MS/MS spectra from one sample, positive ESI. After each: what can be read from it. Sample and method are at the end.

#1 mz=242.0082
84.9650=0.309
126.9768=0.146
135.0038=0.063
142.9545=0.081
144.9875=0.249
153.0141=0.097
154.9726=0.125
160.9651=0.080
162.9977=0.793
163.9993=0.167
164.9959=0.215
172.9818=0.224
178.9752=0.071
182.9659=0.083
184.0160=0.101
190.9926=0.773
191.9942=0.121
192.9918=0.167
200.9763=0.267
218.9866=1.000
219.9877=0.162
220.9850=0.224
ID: Likely inorganic or metal-containing ion. Confidence 0.80. Retention time: 19 s.

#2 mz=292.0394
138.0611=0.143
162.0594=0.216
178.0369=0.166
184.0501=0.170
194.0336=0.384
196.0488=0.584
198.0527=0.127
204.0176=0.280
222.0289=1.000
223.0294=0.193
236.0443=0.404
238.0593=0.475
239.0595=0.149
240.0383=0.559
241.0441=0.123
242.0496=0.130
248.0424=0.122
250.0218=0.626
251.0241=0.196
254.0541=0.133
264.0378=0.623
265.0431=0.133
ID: Likely metal adduct ion. Confidence 0.63. Retention time: 37 s.

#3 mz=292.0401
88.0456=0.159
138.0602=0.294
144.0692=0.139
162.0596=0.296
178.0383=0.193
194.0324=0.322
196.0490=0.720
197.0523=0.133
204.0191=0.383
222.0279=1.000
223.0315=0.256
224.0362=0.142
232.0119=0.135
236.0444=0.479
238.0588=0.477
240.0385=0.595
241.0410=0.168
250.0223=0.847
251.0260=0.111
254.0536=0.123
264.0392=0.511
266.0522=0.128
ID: Likely metal adduct ion. Confidence 0.74. Retention time: 42 s.

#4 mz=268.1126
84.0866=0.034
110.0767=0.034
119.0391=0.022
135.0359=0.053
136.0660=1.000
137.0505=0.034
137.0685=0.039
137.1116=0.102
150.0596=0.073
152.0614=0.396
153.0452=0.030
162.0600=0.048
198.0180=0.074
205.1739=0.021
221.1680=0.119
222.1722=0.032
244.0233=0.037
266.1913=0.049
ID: Candidate ion formulas, none certain: C12H18N3O2S+ (53% of fragment height). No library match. Retention time: 47 s.

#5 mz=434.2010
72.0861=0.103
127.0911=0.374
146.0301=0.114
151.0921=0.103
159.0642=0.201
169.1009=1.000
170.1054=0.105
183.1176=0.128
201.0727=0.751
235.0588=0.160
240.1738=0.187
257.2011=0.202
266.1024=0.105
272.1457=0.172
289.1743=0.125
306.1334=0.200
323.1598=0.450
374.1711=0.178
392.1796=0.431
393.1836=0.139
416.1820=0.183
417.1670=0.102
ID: Precursor loses C6H10O5 to 272.1457. No confident formula. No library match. Retention time: 76 s.

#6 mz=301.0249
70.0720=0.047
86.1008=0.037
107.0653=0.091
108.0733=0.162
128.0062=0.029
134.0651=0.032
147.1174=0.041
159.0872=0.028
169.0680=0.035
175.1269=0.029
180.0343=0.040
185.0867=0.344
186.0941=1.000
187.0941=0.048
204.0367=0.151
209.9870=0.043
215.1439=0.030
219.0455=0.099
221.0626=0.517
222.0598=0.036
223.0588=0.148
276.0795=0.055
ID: Candidate ion formulas, none certain: C12H14ClN2OS2+ (63% of fragment height). Top candidate: [M+H]+ of C12H13ClN2OS2. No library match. Retention time: 101 s.

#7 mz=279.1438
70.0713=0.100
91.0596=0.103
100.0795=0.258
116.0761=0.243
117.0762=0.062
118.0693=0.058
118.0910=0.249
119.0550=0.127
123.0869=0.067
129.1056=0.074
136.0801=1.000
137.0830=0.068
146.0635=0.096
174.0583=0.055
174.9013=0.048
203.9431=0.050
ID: Tentative composition C12H23O7+. The call may need more than this one scan. Much of the strong signal is not assigned to this ion. Retention time: 127 s.

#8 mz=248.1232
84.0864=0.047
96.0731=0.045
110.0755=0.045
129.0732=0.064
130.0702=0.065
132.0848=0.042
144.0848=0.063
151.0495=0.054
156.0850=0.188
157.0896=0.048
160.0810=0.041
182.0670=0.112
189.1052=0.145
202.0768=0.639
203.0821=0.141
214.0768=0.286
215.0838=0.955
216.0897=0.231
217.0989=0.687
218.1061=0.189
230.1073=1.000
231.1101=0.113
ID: Likely metal adduct ion. Confidence 0.51. Retention time: 163 s.

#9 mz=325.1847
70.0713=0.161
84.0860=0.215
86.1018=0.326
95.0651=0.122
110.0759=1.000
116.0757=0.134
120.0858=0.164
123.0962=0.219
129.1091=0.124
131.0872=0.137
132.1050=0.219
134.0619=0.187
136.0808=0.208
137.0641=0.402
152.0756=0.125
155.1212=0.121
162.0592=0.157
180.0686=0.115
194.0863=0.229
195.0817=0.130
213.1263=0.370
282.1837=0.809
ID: Small ions: 131.0872 C10H11+. No confident formula. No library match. Retention time: 165 s.

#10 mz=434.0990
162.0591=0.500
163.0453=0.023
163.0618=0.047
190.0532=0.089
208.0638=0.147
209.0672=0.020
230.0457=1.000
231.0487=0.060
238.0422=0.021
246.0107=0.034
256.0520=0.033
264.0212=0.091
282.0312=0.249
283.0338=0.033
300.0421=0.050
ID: Candidate ion formulas, none certain: C15H21N3O10P+ (95% of fragment height). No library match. Retention time: 172 s.

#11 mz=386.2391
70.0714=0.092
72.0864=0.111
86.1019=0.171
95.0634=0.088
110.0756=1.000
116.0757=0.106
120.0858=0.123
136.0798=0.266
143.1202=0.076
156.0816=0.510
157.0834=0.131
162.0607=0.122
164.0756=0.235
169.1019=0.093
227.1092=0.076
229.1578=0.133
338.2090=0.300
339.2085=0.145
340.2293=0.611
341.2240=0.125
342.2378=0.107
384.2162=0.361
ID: Small ions: 143.1202 C7H15N2O+. No confident formula. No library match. Retention time: 177 s.

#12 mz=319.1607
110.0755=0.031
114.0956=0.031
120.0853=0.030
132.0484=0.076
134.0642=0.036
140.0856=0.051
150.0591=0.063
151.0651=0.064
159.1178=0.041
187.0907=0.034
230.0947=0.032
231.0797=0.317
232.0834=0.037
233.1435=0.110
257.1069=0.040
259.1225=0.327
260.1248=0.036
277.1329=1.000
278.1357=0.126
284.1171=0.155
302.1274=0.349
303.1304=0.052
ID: Likely metal adduct ion. Confidence 0.55. Retention time: 180 s.

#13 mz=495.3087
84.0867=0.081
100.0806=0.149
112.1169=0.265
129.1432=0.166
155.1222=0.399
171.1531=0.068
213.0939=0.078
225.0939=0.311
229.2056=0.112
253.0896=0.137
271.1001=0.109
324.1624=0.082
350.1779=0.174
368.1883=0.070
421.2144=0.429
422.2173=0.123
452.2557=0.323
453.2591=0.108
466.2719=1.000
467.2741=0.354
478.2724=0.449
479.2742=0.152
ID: Candidate ion formulas, none certain: C26H43N2O7+ (69% of fragment height). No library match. Retention time: 204 s.

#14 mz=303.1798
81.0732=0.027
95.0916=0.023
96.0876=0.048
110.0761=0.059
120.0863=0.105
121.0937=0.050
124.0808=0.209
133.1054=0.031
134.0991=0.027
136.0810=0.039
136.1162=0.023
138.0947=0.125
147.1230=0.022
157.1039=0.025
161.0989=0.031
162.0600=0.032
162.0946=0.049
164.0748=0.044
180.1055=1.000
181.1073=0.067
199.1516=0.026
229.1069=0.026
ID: Tentative composition C15H27O6+. The call may need more than this one scan. Much of the strong signal is not assigned to this ion. Retention time: 229 s.

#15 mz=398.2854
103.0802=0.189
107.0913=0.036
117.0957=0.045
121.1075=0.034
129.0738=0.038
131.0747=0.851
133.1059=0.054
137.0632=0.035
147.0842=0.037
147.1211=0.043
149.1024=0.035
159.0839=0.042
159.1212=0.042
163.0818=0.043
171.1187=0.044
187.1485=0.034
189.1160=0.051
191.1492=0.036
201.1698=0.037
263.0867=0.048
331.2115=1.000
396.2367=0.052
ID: Candidate ion formulas, none certain: C21H40N3O2S+ (71% of fragment height). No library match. Retention time: 270 s.

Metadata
Species: Mus musculus
Instrument: impact
This injection: time: day 21 post-infection; material: feces; extract: 50% methanol; health: Chagas disease (infected); method: LC-MS C18 positive ESI, maXis Impact; infection phase: post; latitude and longitude as deposited: 32.84 N, 117.26 W; treatment: Trypanosoma cruzi infection (CL+Luc)
Accession: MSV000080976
